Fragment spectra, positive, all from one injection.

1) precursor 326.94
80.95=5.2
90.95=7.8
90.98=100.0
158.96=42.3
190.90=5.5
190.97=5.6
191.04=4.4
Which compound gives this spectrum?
Likely inorganic or metal-containing ion. A better scan would help confirm this. Estimated probability 0.72. Retention time: 628 s.

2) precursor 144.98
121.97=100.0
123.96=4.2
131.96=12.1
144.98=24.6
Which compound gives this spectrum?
Ion formula probably C5H2N2NaS+. A better scan would help confirm this. Retention time: 618 s.

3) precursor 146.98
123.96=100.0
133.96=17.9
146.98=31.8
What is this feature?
Likely inorganic or metal-containing ion. A better scan would help confirm this. Estimated probability 0.55. Retention time: 616 s.

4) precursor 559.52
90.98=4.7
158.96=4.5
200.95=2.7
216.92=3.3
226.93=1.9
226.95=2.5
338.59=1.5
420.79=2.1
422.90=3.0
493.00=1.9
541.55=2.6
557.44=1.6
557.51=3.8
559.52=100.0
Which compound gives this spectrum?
Ion formula probably C34H68N2NaO2+. Another ion of the same compound would help confirm this. Retention time: 620 s.

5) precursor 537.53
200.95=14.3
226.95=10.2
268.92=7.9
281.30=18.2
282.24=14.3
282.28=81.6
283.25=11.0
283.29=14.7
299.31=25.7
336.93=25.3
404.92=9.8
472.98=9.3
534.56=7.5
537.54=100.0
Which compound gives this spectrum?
Ion formula probably C34H69N2O2+. A better scan would help confirm this. Estimated probability 0.79. Retention time: 621 s.
Possible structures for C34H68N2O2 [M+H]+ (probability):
- N-[2-(hexadecanoylamino)ethyl]hexadecanamide, CCCCCCCCCCCCCCCC(=O)NCCNC(=O)CCCCCCCCCCCCCCC, p=16%
- 2-hexyl-N-[2-(2-hexyldecanoylamino)ethyl]decanamide, CCCCCCCCC(CCCCCC)C(=O)NCCNC(=O)C(CCCCCC)CCCCCCCC, p=3%
- not listed, p=81%

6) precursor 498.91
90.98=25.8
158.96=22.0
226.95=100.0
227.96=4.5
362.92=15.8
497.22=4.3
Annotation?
Likely inorganic or metal-containing ion. A better scan would help confirm this. Estimated probability 0.65. Retention time: 622 s.

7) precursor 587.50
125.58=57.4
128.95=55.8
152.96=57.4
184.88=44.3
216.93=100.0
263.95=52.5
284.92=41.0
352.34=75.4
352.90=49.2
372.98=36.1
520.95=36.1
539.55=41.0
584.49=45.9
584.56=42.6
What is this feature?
Ion formula probably C36H68NaO4+. Another ion of the same compound would help confirm this. Retention time: 627 s.

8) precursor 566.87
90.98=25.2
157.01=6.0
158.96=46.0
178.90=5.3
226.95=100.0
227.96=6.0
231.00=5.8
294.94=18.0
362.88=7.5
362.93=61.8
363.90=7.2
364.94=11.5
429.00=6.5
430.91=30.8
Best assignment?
Likely inorganic or metal-containing ion. A better scan would help confirm this. Estimated probability 0.51. Retention time: 617 s.

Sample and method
Mass spectrometer: impact
Study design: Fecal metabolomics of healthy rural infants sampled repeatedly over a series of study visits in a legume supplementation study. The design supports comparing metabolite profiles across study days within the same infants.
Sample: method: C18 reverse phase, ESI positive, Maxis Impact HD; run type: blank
Project: Malawi Legume Study
Tags: Stool, metabolomics
